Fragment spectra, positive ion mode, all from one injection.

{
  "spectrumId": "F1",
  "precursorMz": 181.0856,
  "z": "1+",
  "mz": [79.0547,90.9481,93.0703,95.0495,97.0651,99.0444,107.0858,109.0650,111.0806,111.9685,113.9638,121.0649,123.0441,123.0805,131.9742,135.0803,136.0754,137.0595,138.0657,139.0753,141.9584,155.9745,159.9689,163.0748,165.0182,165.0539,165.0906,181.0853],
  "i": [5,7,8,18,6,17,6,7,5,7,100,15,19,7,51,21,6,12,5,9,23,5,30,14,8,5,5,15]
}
Ion formula probably C10H13O3+. Elutes at 46 s.

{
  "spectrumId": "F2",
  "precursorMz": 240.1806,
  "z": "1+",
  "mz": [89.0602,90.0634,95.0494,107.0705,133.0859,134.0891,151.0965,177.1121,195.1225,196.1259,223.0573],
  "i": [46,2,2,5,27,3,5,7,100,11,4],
  "label": ["C4H9O2+","","","C4H11O3+","","","C6H15O4+ loss of C4H11NO","C8H17O4+ loss of C2H9NO","C8H19O5+ loss of C2H7N","",""]
}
[M+NH4]+ of C10H22O5, probably 3,6,9,12-Tetraoxatetradecan-1-ol, CCOCCOCCOCCOCCO. Likely class: Organooxygen compounds. Elutes at 44 s.
Chance of each structure for C10H22O5 [M+NH4]+: 3,6,9,12-Tetraoxatetradecan-1-ol, CCOCCOCCOCCOCCO 0.73 | something else 0.27

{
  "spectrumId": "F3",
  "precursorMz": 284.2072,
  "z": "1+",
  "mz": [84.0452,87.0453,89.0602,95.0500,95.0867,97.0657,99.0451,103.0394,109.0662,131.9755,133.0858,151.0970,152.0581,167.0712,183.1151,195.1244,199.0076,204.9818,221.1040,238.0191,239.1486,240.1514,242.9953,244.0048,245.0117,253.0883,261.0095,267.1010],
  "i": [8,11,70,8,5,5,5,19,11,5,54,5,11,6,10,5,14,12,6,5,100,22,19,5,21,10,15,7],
  "label": ["","","C4H9O2+","C6H7O+","","C6H9O+","","C4H7O3+","","","C6H13O3+","C6H15O4+","","","","","","","","","C10H23O6+ loss of C2H7N","","","","","","",""]
}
Likely formula C12H26O6 ([M+NH4]+, ion C12H30NO6+). Likely class: Organooxygen compounds. A better scan would help confirm this. Elutes at 44 s.
Chance of each structure for C12H26O6 [M+NH4]+: 3,6,9,12,15-Pentaoxaheptadecan-1-ol, CCOCCOCCOCCOCCOCCO 0.49 | something else 0.51

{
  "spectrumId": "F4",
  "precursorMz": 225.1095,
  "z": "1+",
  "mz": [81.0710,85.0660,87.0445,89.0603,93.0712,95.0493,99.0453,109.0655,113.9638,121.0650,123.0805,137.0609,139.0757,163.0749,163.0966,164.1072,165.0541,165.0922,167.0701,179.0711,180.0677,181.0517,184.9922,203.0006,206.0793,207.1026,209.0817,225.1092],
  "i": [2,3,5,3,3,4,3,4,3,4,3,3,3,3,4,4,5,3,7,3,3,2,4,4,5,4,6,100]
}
Likely formula C10H18O4 ([M+Na]+, ion C10H18NaO4+). Elutes at 43 s.

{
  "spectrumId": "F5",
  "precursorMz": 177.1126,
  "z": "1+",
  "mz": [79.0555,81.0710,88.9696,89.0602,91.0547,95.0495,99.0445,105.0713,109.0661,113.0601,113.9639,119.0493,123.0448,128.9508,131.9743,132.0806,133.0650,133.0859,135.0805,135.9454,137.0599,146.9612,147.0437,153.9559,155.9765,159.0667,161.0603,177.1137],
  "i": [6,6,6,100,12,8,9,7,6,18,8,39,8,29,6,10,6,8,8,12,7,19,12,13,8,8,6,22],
  "label": ["","","","C4H9O2+ loss of C4H8O2","C7H7+ loss of CH10O4","C6H7O+ loss of C2H10O3","C5H7O2+ loss of C3H10O2","","","C6H9O2+ loss of C2H8O2","","","","","","","","C6H13O3+ loss of C2H4O","","","","","","","","","","C8H17O4+ (precursor)"]
}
The ion is C8H17O4+. A better scan would help confirm this. Elutes at 37 s.

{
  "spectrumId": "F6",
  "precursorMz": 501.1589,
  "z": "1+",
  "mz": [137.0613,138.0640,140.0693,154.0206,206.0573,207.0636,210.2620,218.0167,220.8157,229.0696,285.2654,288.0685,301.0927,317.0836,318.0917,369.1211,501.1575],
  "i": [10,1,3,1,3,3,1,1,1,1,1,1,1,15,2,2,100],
  "label": ["","","","","C11H10O4+•","C9H12NaO4+","","","","","","","C13H17O8+","C11H18NaO9+","","","C20H30NaO13+ (precursor)"]
}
Ion formula probably C20H30NaO13+. A better scan would help confirm this. Elutes at 45 s.
Chance of each structure for C20H30O13 [M+Na]+: Kelampayoside A, COc1cc(OC2OC(COC3OCC(O)(CO)C3O)C(O)C(O)C2O)cc(OC)c1OC 0.13 | COc1cc(OC2OC(COC3OCC(O)C(O)C3O)C(O)C(O)C2O)cc(OC)c1OC 0.03 | something else 0.84

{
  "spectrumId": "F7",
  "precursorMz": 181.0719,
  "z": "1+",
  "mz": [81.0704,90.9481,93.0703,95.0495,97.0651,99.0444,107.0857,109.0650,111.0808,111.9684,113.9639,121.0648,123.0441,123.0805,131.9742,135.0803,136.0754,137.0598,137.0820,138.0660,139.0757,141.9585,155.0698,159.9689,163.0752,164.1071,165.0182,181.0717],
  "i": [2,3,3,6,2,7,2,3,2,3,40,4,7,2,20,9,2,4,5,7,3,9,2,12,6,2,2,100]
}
Ion formula probably C7H9N4O2+. Elutes at 44 s.

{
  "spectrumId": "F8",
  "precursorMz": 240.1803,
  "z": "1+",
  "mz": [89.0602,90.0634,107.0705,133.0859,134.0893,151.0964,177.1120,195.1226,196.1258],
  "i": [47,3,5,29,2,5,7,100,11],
  "label": ["C4H9O2+","","C4H11O3+","","","C6H15O4+ loss of C4H11NO","C8H17O4+ loss of C2H9NO","C8H19O5+ loss of C2H7N",""]
}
[M+NH4]+ of C10H22O5, probably 3,6,9,12-Tetraoxatetradecan-1-ol, CCOCCOCCOCCOCCO. Likely class: Organooxygen compounds. Elutes at 38 s.
Chance of each structure for C10H22O5 [M+NH4]+: 3,6,9,12-Tetraoxatetradecan-1-ol, CCOCCOCCOCCOCCO 0.73 | something else 0.27

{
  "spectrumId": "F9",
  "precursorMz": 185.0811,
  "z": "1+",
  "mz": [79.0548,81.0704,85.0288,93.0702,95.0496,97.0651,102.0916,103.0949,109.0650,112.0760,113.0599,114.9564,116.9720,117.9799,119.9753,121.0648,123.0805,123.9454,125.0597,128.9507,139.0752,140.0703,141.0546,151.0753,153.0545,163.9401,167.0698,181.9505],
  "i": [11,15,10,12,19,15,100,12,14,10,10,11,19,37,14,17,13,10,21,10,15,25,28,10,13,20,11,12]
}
Likely formula C9H12O4 ([M+H]+, ion C9H13O4+). Much of the strong signal is not assigned to this ion. Elutes at 38 s.

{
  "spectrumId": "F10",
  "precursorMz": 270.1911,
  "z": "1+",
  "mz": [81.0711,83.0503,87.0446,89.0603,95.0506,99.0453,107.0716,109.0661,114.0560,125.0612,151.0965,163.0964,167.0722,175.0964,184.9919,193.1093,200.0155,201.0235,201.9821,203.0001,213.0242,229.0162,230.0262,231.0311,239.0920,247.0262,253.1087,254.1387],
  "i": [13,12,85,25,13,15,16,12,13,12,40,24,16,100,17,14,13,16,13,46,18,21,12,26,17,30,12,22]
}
Ion formula probably C11H28NO6+. A better scan would help confirm this. Elutes at 41 s.

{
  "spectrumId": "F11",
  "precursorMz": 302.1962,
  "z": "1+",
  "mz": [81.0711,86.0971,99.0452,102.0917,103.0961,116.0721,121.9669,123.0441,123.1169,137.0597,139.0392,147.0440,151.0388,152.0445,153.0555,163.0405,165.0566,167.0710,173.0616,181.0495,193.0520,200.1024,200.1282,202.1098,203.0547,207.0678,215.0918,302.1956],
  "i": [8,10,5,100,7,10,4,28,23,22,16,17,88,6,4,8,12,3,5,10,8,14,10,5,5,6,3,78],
  "label": ["","C5H12N+","","C5H12NO+","","","","C7H7O2+","C9H15+","C8H9O2+","C7H7O3+","C9H7O2+","C8H7O3+","","","","","","","","","","C10H18NO3+","","","","","C15H28NO5+ (precursor)"]
}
[M+H]+ of C15H27NO5; best candidate, uncertain: CC1(C)CC(OC(=O)CCC(=O)O)CC(C)(C)N1CCO. Elutes at 42 s.
Chance of each structure for C15H27NO5 [M+H]+: CC1(C)CC(OC(=O)CCC(=O)O)CC(C)(C)N1CCO 0.68 | something else 0.32

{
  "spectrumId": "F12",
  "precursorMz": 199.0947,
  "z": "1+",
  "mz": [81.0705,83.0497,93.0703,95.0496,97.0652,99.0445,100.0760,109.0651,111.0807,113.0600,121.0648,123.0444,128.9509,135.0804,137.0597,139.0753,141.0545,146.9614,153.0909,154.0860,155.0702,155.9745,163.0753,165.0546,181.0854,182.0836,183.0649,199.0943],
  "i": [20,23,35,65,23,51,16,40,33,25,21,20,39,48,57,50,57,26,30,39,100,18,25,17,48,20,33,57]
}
Precursor loses H2O to 181.0854. Fragments with one fitting formula: 155.0702 C8H11O3+, 141.0545 C7H9O3+, 135.0804 C9H11O+, 123.0444 C7H7O2+, 121.0648 C8H9O+. Elutes at 38 s.

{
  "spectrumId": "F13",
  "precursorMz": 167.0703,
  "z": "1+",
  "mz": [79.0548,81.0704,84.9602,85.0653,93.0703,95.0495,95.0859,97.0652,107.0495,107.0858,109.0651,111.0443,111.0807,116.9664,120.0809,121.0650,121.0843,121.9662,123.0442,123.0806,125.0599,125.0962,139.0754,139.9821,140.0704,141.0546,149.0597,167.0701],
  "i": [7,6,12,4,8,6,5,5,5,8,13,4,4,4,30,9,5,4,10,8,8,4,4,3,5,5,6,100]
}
Precursor loses H2O to 149.0597, C2H2O to 125.0599, CH2O2 to 121.0650, C2H2O3 to 93.0703. Fragments with one fitting formula: 141.0546 C7H9O3+, 125.0599 C7H9O2+, 123.0442 C7H7O2+, 121.0650 C8H9O+, 111.0807 C7H11O+, 111.0443 C6H7O2+, 109.0651 C7H9O+, 107.0858 C8H11+, 107.0495 C7H7O+, 97.0652 C6H9O+, 95.0859 C7H11+, 95.0495 C6H7O+, 93.0703 C7H9+, 85.0653 C5H9O+, 81.0704 C6H9+, 79.0548 C6H7+. Elutes at 45 s.

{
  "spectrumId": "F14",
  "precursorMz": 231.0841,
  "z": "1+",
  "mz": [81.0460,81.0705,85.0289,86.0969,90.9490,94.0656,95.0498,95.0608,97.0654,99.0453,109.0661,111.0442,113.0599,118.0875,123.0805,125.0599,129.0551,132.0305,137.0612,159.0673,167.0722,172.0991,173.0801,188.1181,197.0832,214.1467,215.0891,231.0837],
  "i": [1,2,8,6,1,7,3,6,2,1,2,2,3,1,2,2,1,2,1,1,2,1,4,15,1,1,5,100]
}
Fragments with one fitting formula: 95.0608 C5H7N2+, 95.0498 C6H7O+, 94.0656 C6H8N+, 81.0705 C6H9+. Elutes at 43 s.

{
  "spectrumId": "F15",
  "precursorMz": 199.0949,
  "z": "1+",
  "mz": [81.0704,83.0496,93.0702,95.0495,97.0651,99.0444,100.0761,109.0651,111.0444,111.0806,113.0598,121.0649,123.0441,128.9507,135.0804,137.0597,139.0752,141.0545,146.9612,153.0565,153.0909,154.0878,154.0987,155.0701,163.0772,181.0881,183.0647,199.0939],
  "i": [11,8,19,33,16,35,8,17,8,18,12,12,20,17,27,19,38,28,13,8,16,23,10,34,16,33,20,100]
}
Precursor loses CH2O2 to 153.0909, C2H4O2 to 139.0752. Fragments with one fitting formula: 155.0701 C8H11O3+, 141.0545 C7H9O3+, 135.0804 C9H11O+, 123.0441 C7H7O2+, 121.0649 C8H9O+, 113.0598 C6H9O2+, 111.0806 C7H11O+, 111.0444 C6H7O2+, 109.0651 C7H9O+, 99.0444 C5H7O2+, 97.0651 C6H9O+, 95.0495 C6H7O+, 93.0702 C7H9+. Elutes at 43 s.

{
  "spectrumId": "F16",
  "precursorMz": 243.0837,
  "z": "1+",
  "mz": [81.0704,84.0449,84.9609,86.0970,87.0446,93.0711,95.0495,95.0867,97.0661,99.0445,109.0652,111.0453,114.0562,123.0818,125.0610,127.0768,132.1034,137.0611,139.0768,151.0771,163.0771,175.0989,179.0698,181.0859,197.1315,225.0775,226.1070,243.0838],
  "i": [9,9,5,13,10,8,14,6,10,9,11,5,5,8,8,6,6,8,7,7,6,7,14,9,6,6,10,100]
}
Fragments with one fitting formula: 99.0445 C5H7O2+, 87.0446 C4H7O2+, 81.0704 C6H9+. Elutes at 46 s.

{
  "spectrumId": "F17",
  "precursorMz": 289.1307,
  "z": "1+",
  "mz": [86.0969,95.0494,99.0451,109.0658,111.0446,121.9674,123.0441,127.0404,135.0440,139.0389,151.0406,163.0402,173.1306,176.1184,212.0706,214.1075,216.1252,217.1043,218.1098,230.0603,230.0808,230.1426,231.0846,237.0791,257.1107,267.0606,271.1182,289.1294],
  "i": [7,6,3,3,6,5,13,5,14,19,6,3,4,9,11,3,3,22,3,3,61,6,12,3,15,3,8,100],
  "label": ["C5H12N+","C6H7O+","C5H7O2+","C7H9O+","C6H7O2+","","C7H7O2+","","C8H7O2+","C7H7O3+","","","","C10H14N3+","C13H10NO2+ loss of CH7N3O","","","","","","C13H12NO3+ loss of CH5N3","","","","","","C14H15N4O2+ loss of H2O","C14H17N4O3+ (precursor)"]
}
Ion formula probably C14H17N4O3+. A better scan would help confirm this. Elutes at 39 s.

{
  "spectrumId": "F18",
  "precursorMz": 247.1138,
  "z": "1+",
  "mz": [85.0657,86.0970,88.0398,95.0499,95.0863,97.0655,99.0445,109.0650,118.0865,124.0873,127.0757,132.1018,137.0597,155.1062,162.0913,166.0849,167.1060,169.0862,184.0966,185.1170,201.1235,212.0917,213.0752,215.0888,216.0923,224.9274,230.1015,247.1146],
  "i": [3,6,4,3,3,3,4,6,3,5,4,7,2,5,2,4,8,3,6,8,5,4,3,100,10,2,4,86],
  "label": ["","","","","","","","C7H9O+","","","","","","C9H15O2+ loss of H5NaO4","","","","","","","","","","C8H16NaO5+ loss of CH4O","","","","C9H20NaO6+ (precursor)"]
}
Ion formula probably C9H20NaO6+. A better scan would help confirm this. Elutes at 47 s.

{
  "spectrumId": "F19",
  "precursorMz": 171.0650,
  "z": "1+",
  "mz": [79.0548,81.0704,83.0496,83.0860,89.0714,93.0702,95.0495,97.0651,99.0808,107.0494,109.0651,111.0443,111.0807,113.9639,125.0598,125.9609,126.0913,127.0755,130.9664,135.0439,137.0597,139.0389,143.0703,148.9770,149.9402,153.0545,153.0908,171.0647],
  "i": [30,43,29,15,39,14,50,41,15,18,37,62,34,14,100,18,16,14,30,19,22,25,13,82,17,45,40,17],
  "label": ["C6H7+ loss of C2H4O4","C6H9+ loss of C2H2O4","C5H7O+ loss of C3H4O3","C6H11+ loss of C2O4","","C7H9+ loss of CH2O4","C6H7O+ loss of C2H4O3","C6H9O+ loss of C2H2O3","C6H11O+ loss of C2O3","C7H7O+ loss of CH2O2 + H2O","C7H9O+ loss of CH2O3","C6H7O2+ loss of C2H4O2","","","C7H9O2+ loss of CH2O2","","","C7H11O2+ loss of CO2","","C8H7O2+ loss of 2 H2O","","C7H7O3+ loss of CH4O","C7H11O3+ loss of CO","","","C8H9O3+ loss of H2O","","C8H11O4+ (precursor)"]
}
Likely formula C8H10O4 ([M+H]+, ion C8H11O4+). Elutes at 39 s.

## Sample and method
Listed for the study as a whole: Homo sapiens, environmental samples
Acquired on: Orbitrap (Q-Exactive)
Study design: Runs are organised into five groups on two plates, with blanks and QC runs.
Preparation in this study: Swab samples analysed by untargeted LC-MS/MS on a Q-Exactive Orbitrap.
Material: swab
